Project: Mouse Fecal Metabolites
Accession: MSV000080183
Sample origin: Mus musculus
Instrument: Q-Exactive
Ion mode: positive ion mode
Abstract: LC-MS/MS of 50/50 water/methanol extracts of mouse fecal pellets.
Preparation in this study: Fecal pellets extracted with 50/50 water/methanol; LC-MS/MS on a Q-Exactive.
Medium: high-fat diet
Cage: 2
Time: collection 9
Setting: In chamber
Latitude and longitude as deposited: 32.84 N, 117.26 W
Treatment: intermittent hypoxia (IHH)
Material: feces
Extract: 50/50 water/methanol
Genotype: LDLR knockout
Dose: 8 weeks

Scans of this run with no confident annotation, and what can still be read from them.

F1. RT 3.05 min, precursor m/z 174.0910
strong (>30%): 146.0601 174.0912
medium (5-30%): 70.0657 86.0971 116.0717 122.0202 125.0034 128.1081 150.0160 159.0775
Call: Ion formula probably C11H12NO+.

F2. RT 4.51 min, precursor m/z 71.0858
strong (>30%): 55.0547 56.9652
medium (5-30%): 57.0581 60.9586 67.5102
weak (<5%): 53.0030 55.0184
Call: The ion is C5H11+. Some main peaks are unassigned, so the spectrum may be mixed.

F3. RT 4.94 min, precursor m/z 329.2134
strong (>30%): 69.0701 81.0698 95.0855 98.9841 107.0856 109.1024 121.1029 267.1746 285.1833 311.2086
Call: By mass alone: 107.0856 C8H11+, 95.0855 C7H11+, 81.0698 C6H9+, 69.0701 C5H9+. No formula scored well. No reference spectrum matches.

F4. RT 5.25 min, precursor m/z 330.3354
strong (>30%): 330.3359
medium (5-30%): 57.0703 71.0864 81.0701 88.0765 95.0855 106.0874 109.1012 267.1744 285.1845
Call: Ion formula probably C20H44NO2+. This ion alone may not settle the call.

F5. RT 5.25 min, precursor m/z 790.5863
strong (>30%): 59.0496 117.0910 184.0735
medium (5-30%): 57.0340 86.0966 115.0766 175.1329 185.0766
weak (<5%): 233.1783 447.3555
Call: By mass alone: 86.0966 C5H12N+, 59.0496 C3H7O+, 57.0340 C3H5O+. No formula scored well. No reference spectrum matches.

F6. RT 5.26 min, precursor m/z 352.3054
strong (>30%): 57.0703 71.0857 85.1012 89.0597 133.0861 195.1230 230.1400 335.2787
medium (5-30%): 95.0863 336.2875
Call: Tentatively 2-[2-[2-(2-decoxyethoxy)ethoxy]ethoxy]ethanol, CCCCCCCCCCOCCOCCOCCOCCO or a related isomer (C18H38O5, [M+NH4]+).
Ranked candidates for C18H38O5 [M+NH4]+: 2-[2-[2-(2-decoxyethoxy)ethoxy]ethoxy]ethanol, CCCCCCCCCCOCCOCCOCCOCCO: 58%; 2-[2-[2-[2-(8-methylnonoxy)ethoxy]ethoxy]ethoxy]ethanol, CC(C)CCCCCCCOCCOCCOCCOCCO: 7%; not listed: 35%
Annotated peaks: m/z 335.2787 C18H39O5+ (loss of NH3); m/z 195.1230 C8H19O5+; m/z 95.0863 C7H11+; m/z 85.1012 C6H13+; m/z 71.0857 C5H11+; m/z 57.0703 C4H9+

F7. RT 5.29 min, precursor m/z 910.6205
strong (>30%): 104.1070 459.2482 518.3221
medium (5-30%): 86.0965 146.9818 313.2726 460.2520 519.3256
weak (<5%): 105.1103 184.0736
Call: By mass alone: 104.1070 C5H14NO+, 86.0965 C5H12N+. Often a marker: 104.1070 (choline); isomers are possible. No formula scored well. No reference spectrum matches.

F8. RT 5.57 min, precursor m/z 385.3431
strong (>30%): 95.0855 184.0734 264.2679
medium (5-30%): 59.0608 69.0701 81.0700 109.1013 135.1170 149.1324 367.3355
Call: By mass alone: 149.1324 C11H17+, 135.1170 C10H15+, 109.1013 C8H13+, 95.0855 C7H11+, 81.0700 C6H9+, 69.0701 C5H9+, 59.0608 C2H7N2+. No formula scored well. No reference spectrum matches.

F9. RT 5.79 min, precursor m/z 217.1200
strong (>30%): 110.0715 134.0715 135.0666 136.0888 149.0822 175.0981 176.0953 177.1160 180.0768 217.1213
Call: No formula scored well. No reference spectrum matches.

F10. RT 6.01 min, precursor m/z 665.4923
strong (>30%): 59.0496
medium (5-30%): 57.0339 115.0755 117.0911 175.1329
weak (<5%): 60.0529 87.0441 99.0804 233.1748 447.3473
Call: By mass alone: 117.0911 C6H13O2+, 115.0755 C6H11O2+, 59.0496 C3H7O+, 57.0339 C3H5O+. Formula candidates: C39H70O6P+ (score 0.10, explains 84%). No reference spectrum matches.

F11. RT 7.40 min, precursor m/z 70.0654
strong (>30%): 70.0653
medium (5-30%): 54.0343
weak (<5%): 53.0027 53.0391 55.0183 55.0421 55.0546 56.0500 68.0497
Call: Ion C4H8N+, likely [M+H]+ of C4H7N; structure open.
Ranked candidates for C4H7N [M+H]+: 1-Pyrroline, C1=NCCC1: 15%; 2-methylcyclopropan-1-imine, CC1CC1=N: 4%; not listed: 81%
Annotated peaks: m/z 70.0653 C4H8N+ precursor; m/z 56.0500 C3H6N+ (loss of CH2); m/z 54.0343 C3H4N+ (loss of CH4); m/z 53.0391 C4H5+ (loss of NH3)
